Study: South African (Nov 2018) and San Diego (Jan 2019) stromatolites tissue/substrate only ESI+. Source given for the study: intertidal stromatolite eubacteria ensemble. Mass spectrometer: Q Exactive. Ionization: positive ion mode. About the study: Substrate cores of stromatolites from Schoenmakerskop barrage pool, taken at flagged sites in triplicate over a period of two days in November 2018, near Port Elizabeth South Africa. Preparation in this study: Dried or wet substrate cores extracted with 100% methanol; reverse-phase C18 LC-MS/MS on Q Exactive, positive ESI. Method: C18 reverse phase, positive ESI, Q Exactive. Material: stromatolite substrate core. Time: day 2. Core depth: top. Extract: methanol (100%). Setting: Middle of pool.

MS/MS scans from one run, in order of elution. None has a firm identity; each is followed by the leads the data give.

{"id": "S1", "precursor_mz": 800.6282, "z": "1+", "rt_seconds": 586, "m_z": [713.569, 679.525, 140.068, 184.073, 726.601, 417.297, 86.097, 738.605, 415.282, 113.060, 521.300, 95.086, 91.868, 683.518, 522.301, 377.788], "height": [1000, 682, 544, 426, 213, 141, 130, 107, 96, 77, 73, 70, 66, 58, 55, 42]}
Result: Small ions: 113.060 C6H9O2+, 95.086 C7H11+, 86.097 C5H12N+. Formula: undetermined. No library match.

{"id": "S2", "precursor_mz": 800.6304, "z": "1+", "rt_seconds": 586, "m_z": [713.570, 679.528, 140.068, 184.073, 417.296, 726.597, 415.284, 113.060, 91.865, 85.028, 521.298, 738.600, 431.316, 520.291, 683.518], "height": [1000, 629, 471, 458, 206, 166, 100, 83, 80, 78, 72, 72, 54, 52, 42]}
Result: Small ions: 113.060 C6H9O2+, 85.028 C4H5O2+. Formula: undetermined. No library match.

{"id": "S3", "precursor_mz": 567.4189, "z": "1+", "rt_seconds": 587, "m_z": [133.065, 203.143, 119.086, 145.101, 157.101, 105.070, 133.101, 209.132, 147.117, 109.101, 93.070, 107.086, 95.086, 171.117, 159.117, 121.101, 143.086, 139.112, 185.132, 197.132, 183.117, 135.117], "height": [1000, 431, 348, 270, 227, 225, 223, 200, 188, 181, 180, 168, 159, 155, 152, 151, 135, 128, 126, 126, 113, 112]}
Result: Tentatively 4'-hydroxyechinenone, CC(C=CC=C(C)C=CC1=C(C)C(=O)CCC1(C)C)=CC=CC=C(C)C=CC=C(C)C=CC1=C(C)C(O)CCC1(C)C or a related isomer (C40H54O2, [M+H]+). Class: Prenol lipids.
Candidates for C40H54O2 [M+H]+, with the chance of each: 3'-Hydroxyechinenone, CC(C=CC=C(C)C=CC1=C(C)CC(O)CC1(C)C)=CC=CC=C(C)C=CC=C(C)C=CC1=C(C)C(=O)CCC1(C)C, p=17% | 4'-hydroxyechinenone, CC(C=CC=C(C)C=CC1=C(C)C(=O)CCC1(C)C)=CC=CC=C(C)C=CC=C(C)C=CC1=C(C)C(O)CCC1(C)C, p=10% | CC(C=CC=C(C)C=CC1=C(C)C(=O)CCC1(C)C)=CC=CC=C(C)C=CC=C(C)C=CC1=C(C)CCC(O)C1(C)C, p=4% | none of these, p=69%
Fragment ions: 93.070 = C7H9+ | 95.086 = C7H11+ | 105.070 = C8H9+ | 107.086 = C8H11+ | 109.101 = C8H13+ | 119.086 = C9H11+ | 121.101 = C9H13+ | 133.065 = C9H9O+ | 133.101 = C10H13+ | 135.117 = C10H15+ | 139.112 = C9H15O+ | 143.086 = C11H11+ | 145.101 = C11H13+ | 147.117 = C11H15+ | 157.101 = C12H13+ | 159.117 = C12H15+ | 171.117 = C13H15+ | 183.117 = C14H15+ | 185.132 = C14H17+ | 197.132 = C15H17+ | 203.143 = C14H19O+ | 209.132 = C16H17+

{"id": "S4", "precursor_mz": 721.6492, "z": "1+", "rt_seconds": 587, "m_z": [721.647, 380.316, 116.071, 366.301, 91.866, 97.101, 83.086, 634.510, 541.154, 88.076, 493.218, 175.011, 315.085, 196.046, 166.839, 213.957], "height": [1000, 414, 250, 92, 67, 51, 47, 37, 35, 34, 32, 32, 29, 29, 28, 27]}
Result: Small ions: 116.071 C5H10NO2+, 97.101 C7H13+, 88.076 C4H10NO+, 83.086 C6H11+. Formula: undetermined. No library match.

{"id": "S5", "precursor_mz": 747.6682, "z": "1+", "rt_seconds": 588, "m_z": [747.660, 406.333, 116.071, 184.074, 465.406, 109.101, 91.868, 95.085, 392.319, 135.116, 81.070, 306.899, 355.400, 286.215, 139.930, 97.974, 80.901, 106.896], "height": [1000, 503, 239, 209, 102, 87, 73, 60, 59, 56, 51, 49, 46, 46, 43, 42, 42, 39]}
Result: Small ions: 135.116 C10H15+, 116.071 C5H10NO2+, 109.101 C8H13+, 95.085 C7H11+, 81.070 C6H9+. Formula: undetermined. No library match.

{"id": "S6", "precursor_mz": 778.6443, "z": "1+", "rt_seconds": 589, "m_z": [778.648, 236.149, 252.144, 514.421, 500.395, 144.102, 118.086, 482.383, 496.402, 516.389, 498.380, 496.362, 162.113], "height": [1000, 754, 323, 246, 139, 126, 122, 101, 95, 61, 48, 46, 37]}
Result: Small ions: 144.102 C7H14NO2+, 118.086 C5H12NO2+. Formula: undetermined. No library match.

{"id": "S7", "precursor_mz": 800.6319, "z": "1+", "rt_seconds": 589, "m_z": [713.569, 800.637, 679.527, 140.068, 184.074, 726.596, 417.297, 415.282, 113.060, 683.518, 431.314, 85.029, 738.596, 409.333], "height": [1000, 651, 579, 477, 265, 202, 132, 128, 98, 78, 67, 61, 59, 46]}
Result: Small ions: 113.060 C6H9O2+, 85.029 C4H5O2+. Formula: undetermined. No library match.

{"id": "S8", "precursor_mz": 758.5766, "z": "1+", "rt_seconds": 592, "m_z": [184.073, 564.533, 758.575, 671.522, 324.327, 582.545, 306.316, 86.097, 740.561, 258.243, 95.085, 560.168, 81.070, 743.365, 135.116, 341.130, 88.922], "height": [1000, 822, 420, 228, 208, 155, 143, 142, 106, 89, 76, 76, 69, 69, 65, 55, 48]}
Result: Losses from the precursor: C6H8O6 to 582.545. Small ions: 135.116 C10H15+, 95.085 C7H11+, 86.097 C5H12N+, 81.070 C6H9+. Formula: undetermined. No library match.

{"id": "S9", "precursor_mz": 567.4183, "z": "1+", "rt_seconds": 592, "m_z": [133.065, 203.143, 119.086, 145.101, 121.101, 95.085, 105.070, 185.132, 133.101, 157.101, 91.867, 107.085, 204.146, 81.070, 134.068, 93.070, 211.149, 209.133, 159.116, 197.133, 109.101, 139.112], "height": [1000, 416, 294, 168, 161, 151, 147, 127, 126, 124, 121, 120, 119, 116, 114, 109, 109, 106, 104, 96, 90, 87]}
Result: Tentatively 4'-hydroxyechinenone, CC(C=CC=C(C)C=CC1=C(C)C(=O)CCC1(C)C)=CC=CC=C(C)C=CC=C(C)C=CC1=C(C)C(O)CCC1(C)C or a related isomer (C40H54O2, [M+H]+). Class: Prenol lipids.
Candidates for C40H54O2 [M+H]+, with the chance of each: 3'-Hydroxyechinenone, CC(C=CC=C(C)C=CC1=C(C)CC(O)CC1(C)C)=CC=CC=C(C)C=CC=C(C)C=CC1=C(C)C(=O)CCC1(C)C, p=17% | 4'-hydroxyechinenone, CC(C=CC=C(C)C=CC1=C(C)C(=O)CCC1(C)C)=CC=CC=C(C)C=CC=C(C)C=CC1=C(C)C(O)CCC1(C)C, p=10% | CC(C=CC=C(C)C=CC1=C(C)C(=O)CCC1(C)C)=CC=CC=C(C)C=CC=C(C)C=CC1=C(C)CCC(O)C1(C)C, p=4% | none of these, p=69%
Fragment ions: 81.070 = C6H9+ | 93.070 = C7H9+ | 95.085 = C7H11+ | 105.070 = C8H9+ | 107.085 = C8H11+ | 109.101 = C8H13+ | 119.086 = C9H11+ | 121.101 = C9H13+ | 133.065 = C9H9O+ | 133.101 = C10H13+ | 139.112 = C9H15O+ | 145.101 = C11H13+ | 157.101 = C12H13+ | 159.116 = C12H15+ | 185.132 = C14H17+ | 197.133 = C15H17+ | 203.143 = C14H19O+ | 209.133 = C16H17+

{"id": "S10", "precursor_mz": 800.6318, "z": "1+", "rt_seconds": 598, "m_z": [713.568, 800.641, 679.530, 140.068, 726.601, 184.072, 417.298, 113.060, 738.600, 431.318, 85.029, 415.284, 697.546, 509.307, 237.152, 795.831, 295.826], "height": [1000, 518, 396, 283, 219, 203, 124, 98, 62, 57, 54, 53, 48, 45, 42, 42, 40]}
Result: Small ions: 113.060 C6H9O2+, 85.029 C4H5O2+. Formula: undetermined. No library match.

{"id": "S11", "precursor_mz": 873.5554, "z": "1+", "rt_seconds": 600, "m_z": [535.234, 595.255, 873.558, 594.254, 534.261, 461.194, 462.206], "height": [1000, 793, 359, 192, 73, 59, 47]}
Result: Ion C54H73N4O6+, likely [M+H]+ of C54H72N4O6; structure open. Class: Tetrapyrroles and derivatives.
Candidates for C54H72N4O6 [M+H]+, with the chance of each: CCC1=C(C)c2cc3[nH]c(cc4nc(c5c6[nH]c(cc1n2)c(C)c6C(=O)C5C(=O)OC)C(CCC(=O)OCC=C(C)CCCC(C)CCCC(C)CCCC(C)C)C4C)c(C)c3C=O, p=30% | C=CC1=C(C)C2=NC1=CC1=NC(=CC3=C(C)C4=C(O)C(O)(C(=O)OC)C(=C5NC(=C2)CC5CCC(=O)OCC=C(C)CCCC(C)CCCC(C)CCCC(C)C)C4=N3)C(CC)=C1C, p=5% | none of these, p=65%
Fragment ions: 462.206 = C31H28NO3+ | 534.261 = C30H36N3O6+ | 535.234 = C32H31N4O4+ | 595.255 = C34H35N4O6+ | 873.558 = C54H73N4O6+ precursor

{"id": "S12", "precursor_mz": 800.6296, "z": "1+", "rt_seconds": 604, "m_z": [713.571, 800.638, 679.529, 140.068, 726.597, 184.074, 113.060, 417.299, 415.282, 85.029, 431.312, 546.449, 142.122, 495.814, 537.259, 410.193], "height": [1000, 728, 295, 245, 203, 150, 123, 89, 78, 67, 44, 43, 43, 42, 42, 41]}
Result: Small ions: 113.060 C6H9O2+, 85.029 C4H5O2+. Formula: undetermined. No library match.

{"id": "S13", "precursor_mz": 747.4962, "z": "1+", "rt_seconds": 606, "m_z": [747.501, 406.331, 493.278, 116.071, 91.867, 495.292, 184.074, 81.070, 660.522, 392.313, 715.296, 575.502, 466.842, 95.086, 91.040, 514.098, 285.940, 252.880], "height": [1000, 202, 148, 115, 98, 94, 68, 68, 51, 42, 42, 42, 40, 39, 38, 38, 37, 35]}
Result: Small ions: 116.071 C5H10NO2+, 95.086 C7H11+, 81.070 C6H9+. Formula: undetermined. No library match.

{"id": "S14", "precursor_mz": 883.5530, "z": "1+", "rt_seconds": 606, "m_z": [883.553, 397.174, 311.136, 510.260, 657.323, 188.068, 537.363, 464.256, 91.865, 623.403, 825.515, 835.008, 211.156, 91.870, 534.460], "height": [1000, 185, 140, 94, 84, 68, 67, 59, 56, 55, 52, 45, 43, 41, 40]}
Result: Ion C50H76N4NaO8+, likely [M+Na]+ of C50H76N4O8; structure open. Another ion of the same compound would help confirm this.
Fragment ions: 188.068 = C9H11NNaO2+ | 211.156 = C10H19N4O+ | 311.136 = C16H20N2NaO3+ | 397.174 = C20H26N2NaO5+ | 534.460 = C30H61N3NaO3+ | 657.323 = C35H46N4NaO7+ | 883.553 = C50H76N4NaO8+ precursor

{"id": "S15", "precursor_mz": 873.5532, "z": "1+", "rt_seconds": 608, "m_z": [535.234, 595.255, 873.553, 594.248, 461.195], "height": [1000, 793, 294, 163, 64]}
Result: Ion C54H73N4O6+, likely [M+H]+ of C54H72N4O6; structure open. Class: Tetrapyrroles and derivatives.
Candidates for C54H72N4O6 [M+H]+, with the chance of each: CCC1=C(C)c2cc3[nH]c(cc4nc(c5c6[nH]c(cc1n2)c(C)c6C(=O)C5C(=O)OC)C(CCC(=O)OCC=C(C)CCCC(C)CCCC(C)CCCC(C)C)C4C)c(C)c3C=O, p=30% | C=CC1=C(C)C2=NC1=CC1=NC(=CC3=C(C)C4=C(O)C(O)(C(=O)OC)C(=C5NC(=C2)CC5CCC(=O)OCC=C(C)CCCC(C)CCCC(C)CCCC(C)C)C4=N3)C(CC)=C1C, p=5% | none of these, p=65%
Fragment ions: 461.195 = C28H29O6+ | 535.234 = C32H31N4O4+ | 594.248 = C34H34N4O6+• | 595.255 = C34H35N4O6+ | 873.553 = C54H73N4O6+ precursor

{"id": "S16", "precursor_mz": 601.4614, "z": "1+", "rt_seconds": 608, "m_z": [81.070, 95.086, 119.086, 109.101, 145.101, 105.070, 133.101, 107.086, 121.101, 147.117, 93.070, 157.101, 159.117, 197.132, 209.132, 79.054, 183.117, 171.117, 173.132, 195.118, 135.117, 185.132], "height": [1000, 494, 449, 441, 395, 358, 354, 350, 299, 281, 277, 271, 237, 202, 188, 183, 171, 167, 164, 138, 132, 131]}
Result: Candidate ion formulas, none certain: C41H61O3+ 0.76. If right, neutral C41H60O3, [M+H]+. Under C41H61O3+: peaks explained: 209.132 C16H17+, 197.132 C15H17+, 185.132 C14H17+, 183.117 C14H15+, 173.132 C13H17+, 171.117 C13H15+, 159.117 C12H15+, 157.101 C12H13+, 147.117 C11H15+, 145.101 C11H13+, 135.117 C10H15+, 133.101 C10H13+, 121.101 C9H13+, 119.086 C9H11+, 109.101 C8H13+, 107.086 C8H11+, 105.070 C8H9+, 95.086 C7H11+, 93.070 C7H9+, 81.070 C6H9+, 79.054 C6H7+. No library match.

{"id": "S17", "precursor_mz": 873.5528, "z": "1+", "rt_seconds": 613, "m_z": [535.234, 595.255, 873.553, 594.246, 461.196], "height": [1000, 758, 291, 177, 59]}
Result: Ion C54H73N4O6+, likely [M+H]+ of C54H72N4O6; structure open. Class: Tetrapyrroles and derivatives.
Candidates for C54H72N4O6 [M+H]+, with the chance of each: CCC1=C(C)c2cc3[nH]c(cc4nc(c5c6[nH]c(cc1n2)c(C)c6C(=O)C5C(=O)OC)C(CCC(=O)OCC=C(C)CCCC(C)CCCC(C)CCCC(C)C)C4C)c(C)c3C=O, p=30% | C=CC1=C(C)C2=NC1=CC1=NC(=CC3=C(C)C4=C(O)C(O)(C(=O)OC)C(=C5NC(=C2)CC5CCC(=O)OCC=C(C)CCCC(C)CCCC(C)CCCC(C)C)C4=N3)C(CC)=C1C, p=5% | none of these, p=65%
Fragment ions: 535.234 = C32H31N4O4+ | 594.246 = C34H34N4O6+• | 595.255 = C34H35N4O6+ | 873.553 = C54H73N4O6+ precursor

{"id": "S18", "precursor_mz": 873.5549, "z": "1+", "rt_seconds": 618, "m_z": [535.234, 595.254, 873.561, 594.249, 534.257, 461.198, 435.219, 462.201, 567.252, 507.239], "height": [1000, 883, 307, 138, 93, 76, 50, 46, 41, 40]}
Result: Ion C54H73N4O6+, likely [M+H]+ of C54H72N4O6; structure open. Class: Tetrapyrroles and derivatives.
Candidates for C54H72N4O6 [M+H]+, with the chance of each: CCC1=C(C)c2cc3[nH]c(cc4nc(c5c6[nH]c(cc1n2)c(C)c6C(=O)C5C(=O)OC)C(CCC(=O)OCC=C(C)CCCC(C)CCCC(C)CCCC(C)C)C4C)c(C)c3C=O, p=30% | C=CC1=C(C)C2=NC1=CC1=NC(=CC3=C(C)C4=C(O)C(O)(C(=O)OC)C(=C5NC(=C2)CC5CCC(=O)OCC=C(C)CCCC(C)CCCC(C)CCCC(C)C)C4=N3)C(CC)=C1C, p=5% | none of these, p=65%
Fragment ions: 435.219 = C28H27N4O+ | 461.198 = C29H25N4O2+ | 462.201 = C26H28N3O5+ | 507.239 = C31H31N4O3+ | 535.234 = C32H31N4O4+ | 594.249 = C34H34N4O6+• | 595.254 = C34H35N4O6+ | 873.561 = C54H73N4O6+ precursor

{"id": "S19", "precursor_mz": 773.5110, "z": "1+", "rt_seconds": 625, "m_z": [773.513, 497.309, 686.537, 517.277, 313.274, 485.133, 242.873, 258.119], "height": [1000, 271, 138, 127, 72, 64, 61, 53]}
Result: Tentative composition C45H74O8P+.

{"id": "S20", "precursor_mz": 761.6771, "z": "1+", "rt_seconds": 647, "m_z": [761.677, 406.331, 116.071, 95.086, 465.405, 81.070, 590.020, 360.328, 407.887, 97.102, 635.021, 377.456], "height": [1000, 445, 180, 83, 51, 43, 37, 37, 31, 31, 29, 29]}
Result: Small ions: 116.071 C5H10NO2+, 97.102 C7H13+, 95.086 C7H11+, 81.070 C6H9+. Formula: undetermined. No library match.

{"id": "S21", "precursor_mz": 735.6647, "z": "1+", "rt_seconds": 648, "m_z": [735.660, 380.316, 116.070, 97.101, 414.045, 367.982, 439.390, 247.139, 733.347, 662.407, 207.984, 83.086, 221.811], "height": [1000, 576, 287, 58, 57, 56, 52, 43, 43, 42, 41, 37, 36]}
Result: Small ions: 116.070 C5H10NO2+, 97.101 C7H13+, 83.086 C6H11+. Formula: undetermined. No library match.

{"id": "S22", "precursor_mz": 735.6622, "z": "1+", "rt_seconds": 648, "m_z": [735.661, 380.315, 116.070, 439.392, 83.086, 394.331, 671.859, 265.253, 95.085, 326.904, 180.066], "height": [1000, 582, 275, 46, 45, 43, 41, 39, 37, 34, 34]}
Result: Small ions: 116.070 C5H10NO2+, 95.085 C7H11+, 83.086 C6H11+. Candidate ion formulas, none certain: C45H87N2O5+ 0.34. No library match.
